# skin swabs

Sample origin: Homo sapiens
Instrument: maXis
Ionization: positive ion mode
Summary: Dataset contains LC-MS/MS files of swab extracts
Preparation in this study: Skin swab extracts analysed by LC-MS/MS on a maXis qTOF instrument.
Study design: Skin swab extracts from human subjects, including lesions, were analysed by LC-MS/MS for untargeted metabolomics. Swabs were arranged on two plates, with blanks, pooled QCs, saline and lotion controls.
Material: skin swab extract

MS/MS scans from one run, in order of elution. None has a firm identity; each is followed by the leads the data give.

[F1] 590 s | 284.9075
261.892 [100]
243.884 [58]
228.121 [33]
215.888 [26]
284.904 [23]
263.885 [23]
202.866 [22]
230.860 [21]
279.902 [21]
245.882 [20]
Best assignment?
Reads as inorganic or metal-containing ion. A better scan would help confirm this. Estimated probability 0.53.

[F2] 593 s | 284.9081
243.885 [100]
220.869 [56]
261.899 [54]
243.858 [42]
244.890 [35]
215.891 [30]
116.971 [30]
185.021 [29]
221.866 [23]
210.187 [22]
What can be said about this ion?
Reads as inorganic or metal-containing ion. A better scan would help confirm this. Estimated probability 0.68.

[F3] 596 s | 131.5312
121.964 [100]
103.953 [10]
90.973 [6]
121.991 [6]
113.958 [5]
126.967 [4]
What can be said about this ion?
Reads as inorganic or metal-containing ion. Estimated probability 0.80.
